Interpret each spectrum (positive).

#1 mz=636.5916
636.5893=100.0 "precursor"
280.2625=20.3 "C18H34NO+"
618.5774=14.6
263.2362=9.2 "C18H31O+"
298.2731=6.4 "C18H36NO2+"
356.3513=5.5 "C22H46NO2+"
281.2472=1.5 "C18H33O2+"
245.2254=1.1 "C18H29+"
262.2536=1.0
600.5632=1.0
380.3540=0.8
338.3358=0.8
95.0846=0.8
284.2950=0.7
282.2786=0.7
590.5927=0.6
265.2515=0.6
121.1010=0.5
Result: Probably Cer 40:2;O3, C40H77NO4, as [M+H]+. Observed at 24.0 min.

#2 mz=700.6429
282.2786=100.0 "C18H36NO+"
264.2681=45.2 "C18H34N+"
682.6329=39.9 "C42H84NO5+ (loss of H2O)"
300.2891=37.3 "C18H38NO2+"
664.6232=33.1 "C42H82NO4+ (loss of 2 H2O)"
265.2527=21.9 "C18H33O+"
683.6364=21.6
646.6128=17.3 "C42H80NO3+ (loss of 3 H2O)"
283.2820=17.1
665.6263=16.5
252.2683=16.2 "C17H34N+"
647.6165=9.2
340.2838=6.7 "C20H38NO3+"
301.2926=6.5
318.2995=6.3 "C18H40NO3+"
95.0851=6.0 "C7H11+"
109.1009=5.0 "C8H13+"
364.3571=4.1 "C24H46NO+"
Result: C42H86NO6+; most likely C42H85NO6 as [M+H]+. No structure assigned. Likely class: Sphingolipids. Observed at 24.0 min.

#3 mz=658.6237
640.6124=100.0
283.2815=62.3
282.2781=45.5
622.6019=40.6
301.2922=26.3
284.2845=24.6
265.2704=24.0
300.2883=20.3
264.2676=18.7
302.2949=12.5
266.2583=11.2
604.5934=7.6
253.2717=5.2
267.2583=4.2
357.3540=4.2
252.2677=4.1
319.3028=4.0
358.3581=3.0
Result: Tentative composition C40H82NO5+. The selected precursor is its M+2 isotope peak. Observed at 24.0 min.

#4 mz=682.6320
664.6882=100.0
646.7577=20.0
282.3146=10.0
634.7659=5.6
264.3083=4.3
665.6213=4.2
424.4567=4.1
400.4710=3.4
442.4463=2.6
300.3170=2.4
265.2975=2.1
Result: Ion formula C42H84NO5+; adduct and structure open. This scan alone may not settle the call. Much of the strong signal is not assigned to this ion. Observed at 24.0 min.

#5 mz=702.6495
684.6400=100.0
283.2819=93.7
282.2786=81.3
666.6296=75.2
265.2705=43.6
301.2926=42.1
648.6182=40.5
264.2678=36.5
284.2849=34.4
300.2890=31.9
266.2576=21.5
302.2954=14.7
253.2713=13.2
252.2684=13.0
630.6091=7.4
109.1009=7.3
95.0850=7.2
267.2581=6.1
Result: Tentative composition C42H86NO6+. The selected precursor is its M+2 isotope peak. Observed at 24.0 min.

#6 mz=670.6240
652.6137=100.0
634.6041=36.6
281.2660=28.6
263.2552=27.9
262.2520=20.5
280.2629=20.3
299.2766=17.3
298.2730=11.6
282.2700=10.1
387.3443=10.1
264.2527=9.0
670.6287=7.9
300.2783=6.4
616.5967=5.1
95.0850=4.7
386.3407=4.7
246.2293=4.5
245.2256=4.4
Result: Precursor loses H2O to 652.6137, 2 H2O to 634.6041. Formula candidates: C41H85NO3P+, score 0.48. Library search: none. Observed at 24.0 min.

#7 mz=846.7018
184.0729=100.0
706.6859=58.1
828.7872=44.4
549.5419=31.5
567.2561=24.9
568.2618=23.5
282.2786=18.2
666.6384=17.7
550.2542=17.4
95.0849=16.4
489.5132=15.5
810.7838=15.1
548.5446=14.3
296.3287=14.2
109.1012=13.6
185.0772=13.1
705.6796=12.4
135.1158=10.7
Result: Precursor loses C6H12O6 to 666.6384. By mass alone: 135.1158 C10H15+, 109.1012 C8H13+, 95.0849 C7H11+. No confident formula. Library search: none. Observed at 24.1 min.

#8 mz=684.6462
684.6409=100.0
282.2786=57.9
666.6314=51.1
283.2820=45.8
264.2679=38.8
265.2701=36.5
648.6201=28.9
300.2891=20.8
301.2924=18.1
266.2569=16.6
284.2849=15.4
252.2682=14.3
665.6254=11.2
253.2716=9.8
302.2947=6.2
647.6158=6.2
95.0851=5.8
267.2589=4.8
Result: By mass alone: 95.0851 C7H11+. No confident formula. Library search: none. Observed at 24.1 min.

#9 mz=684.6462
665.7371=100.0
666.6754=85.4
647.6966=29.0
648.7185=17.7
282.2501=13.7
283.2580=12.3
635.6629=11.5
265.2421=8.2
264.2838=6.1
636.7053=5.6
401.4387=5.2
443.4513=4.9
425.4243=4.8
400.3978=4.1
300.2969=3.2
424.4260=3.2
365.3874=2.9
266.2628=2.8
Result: Tentative composition C42H86NO5+. This scan alone may not settle the call. Much of the strong signal is not assigned to this ion. Observed at 24.1 min.

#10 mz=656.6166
282.2784=100.0 "C18H36NO+"
638.6063=53.0 "C40H80NO4+ (loss of H2O)"
264.2678=43.0 "C18H34N+"
300.2888=42.4 "C18H38NO2+"
620.5960=28.8 "C40H78NO3+ (loss of 2 H2O)"
265.2516=19.1 "C18H33O+"
252.2680=10.9 "C17H34N+"
356.3514=6.9 "C22H46NO2+"
318.2995=5.5 "C18H40NO3+"
602.5873=4.6 "C40H76NO2+ (loss of 3 H2O)"
270.2783=3.3
338.3407=2.1
121.1007=2.0
Result: A weak lead: Cer 40:0;O4, C40H81NO5, [M+H]+. Observed at 24.1 min.

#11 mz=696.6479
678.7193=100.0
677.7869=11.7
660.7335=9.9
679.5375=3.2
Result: Tentative composition C43H86NO5+. Much of the strong signal is not assigned to this ion. Observed at 24.1 min.

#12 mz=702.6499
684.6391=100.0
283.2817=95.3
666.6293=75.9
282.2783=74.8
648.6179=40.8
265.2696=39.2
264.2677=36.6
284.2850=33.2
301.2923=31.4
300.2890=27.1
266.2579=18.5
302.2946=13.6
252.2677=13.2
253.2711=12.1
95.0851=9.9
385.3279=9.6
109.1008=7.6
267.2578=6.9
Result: Tentative composition C42H86NO6+. The selected precursor is its M+2 isotope peak. Observed at 24.2 min.

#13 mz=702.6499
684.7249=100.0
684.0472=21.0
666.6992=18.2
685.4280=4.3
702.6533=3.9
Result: Ion formula C42H86NO6+; adduct and structure open. The selected precursor is its M+2 isotope peak. Observed at 24.2 min.

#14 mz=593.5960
310.3099=100.0 "C20H40NO+"
327.3362=47.6 "C20H43N2O+"
309.3260=29.2 "C20H41N2+"
593.6008=2.5 "precursor"
Result: [M+H]+ of C38H76N2O2; probably CCCCCCCCCCCCCCCCCC(=O)NCCNC(=O)CCCCCCCCCCCCCCCCC or a near isomer. Likely class: Fatty Acyls. Observed at 24.2 min.
Candidates for C38H76N2O2 [M+H]+, with the chance of each: CCCCCCCCCCCCCCCCCC(=O)NCCNC(=O)CCCCCCCCCCCCCCCCC 75% | not listed 25%

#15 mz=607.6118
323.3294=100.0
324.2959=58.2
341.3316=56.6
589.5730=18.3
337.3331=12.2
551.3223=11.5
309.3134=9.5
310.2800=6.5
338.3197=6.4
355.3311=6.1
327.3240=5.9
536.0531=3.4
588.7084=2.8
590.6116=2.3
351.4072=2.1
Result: Ion formula C39H79N2O2+; adduct and structure open. This scan alone may not settle the call. Observed at 24.2 min.

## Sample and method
Source given for the study: soil microbial community
Acquired on: LTQ Orbitrap Velos Pro
Preparation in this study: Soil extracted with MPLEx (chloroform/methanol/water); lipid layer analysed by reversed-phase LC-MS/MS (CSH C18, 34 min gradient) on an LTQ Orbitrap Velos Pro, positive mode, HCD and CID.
Material: arid grassland soil
Method: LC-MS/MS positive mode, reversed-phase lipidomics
Time: 90 min after wet-up
Treatment: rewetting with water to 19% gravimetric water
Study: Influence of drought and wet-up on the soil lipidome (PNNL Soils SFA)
Keywords: soil lipidomics, drought, wet-up
